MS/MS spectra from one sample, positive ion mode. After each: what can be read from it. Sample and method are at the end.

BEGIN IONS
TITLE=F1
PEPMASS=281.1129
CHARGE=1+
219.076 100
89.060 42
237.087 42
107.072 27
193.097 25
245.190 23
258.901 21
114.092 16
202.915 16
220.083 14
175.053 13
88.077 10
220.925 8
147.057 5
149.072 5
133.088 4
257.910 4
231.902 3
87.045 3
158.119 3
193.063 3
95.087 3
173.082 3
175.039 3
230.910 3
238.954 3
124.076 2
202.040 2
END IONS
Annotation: Main product ions: 237.087 C11H13N2O4+, 219.076 C11H11N2O3+, 89.060 C4H9O2+. Tentative composition C13H17N2O5+. Estimated probability 0.71. RT 27 s.
Candidates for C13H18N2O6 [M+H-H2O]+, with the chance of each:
- Cc1ccc(NC(=O)OCCO)cc1NC(=O)OCCO 30%
- none of these 70%

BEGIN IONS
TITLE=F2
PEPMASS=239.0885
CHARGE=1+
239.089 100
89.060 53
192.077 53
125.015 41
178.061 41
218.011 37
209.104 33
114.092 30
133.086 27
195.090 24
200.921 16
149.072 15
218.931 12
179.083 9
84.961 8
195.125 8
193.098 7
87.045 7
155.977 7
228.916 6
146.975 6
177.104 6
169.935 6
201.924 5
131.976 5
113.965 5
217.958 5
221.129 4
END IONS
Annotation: Tentative composition C10H16NaO5+. Another ion of the same compound would help confirm this. RT 28 s.

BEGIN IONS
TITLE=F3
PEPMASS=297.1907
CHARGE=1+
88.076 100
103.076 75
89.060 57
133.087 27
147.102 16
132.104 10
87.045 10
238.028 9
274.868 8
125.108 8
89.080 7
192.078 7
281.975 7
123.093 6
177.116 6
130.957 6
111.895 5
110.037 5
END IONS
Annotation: Main product ions: 147.102 C7H15O3+, 103.076 C5H11O2+, 89.060 C4H9O2+, 87.045 C4H7O2+. Composition C13H29O7+; not identified further. Estimated probability 0.98. RT 28 s.

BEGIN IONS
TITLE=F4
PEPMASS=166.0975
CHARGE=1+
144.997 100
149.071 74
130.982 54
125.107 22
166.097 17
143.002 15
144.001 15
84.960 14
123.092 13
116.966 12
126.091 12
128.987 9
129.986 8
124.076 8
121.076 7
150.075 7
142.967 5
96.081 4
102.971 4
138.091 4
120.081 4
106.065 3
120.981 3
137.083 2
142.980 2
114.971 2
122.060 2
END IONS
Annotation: Fragment formulas: 149.071 C8H9N2O+, 126.091 C7H12NO+, 124.076 C7H10NO+, 123.092 C7H11N2+. Likely formula C8H11N3O ([M+H]+, ion C8H12N3O+). Some main peaks are unassigned, so the spectrum may be mixed. RT 30 s.

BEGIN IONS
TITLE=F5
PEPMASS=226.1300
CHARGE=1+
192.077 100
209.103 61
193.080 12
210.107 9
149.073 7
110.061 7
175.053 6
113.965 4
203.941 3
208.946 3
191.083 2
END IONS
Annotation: Fragment formulas: 209.103 C9H13N4O2+, 110.061 C6H8NO+. Tentative composition C9H16N5O2+. Some main peaks are unassigned, so the spectrum may be mixed. RT 30 s.

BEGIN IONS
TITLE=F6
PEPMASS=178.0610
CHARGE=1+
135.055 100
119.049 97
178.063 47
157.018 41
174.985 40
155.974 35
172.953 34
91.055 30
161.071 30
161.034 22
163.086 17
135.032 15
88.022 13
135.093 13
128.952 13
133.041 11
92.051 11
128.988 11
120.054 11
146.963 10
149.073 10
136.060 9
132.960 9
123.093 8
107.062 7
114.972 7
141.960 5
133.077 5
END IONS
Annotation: Peaks explained: 161.034 C8H5N2O2+, 135.055 C7H7N2O+, 91.055 C7H7+. Composition C8H8N3O2+; not identified further. RT 31 s.

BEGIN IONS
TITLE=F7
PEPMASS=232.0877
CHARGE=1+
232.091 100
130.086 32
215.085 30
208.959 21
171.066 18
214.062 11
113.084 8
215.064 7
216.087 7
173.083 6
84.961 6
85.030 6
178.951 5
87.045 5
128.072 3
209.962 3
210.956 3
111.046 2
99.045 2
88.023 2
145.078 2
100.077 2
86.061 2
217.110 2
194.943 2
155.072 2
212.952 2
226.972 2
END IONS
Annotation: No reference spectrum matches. Formula: undetermined. By mass alone: 100.077 C5H10NO+, 99.045 C5H7O2+, 86.061 C4H8NO+. RT 31 s.

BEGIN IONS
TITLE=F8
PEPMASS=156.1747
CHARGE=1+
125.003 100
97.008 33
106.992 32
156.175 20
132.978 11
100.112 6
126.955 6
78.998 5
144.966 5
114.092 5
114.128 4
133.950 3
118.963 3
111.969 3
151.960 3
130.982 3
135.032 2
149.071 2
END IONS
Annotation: Fragments: 114.128 C7H16N+, 100.112 C6H14N+. Composition C10H22N+; not identified further. Some main peaks are unassigned, so the spectrum may be mixed. RT 34 s.

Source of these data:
Source: Homo sapiens
Instrument: Q Exactive
Preparation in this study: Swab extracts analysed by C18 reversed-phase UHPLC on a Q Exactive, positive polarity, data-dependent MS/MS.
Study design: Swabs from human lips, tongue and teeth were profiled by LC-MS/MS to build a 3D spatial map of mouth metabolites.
Method: C18 RP-UHPLC, Q Exactive, positive mode
Material: mouth swab
Project: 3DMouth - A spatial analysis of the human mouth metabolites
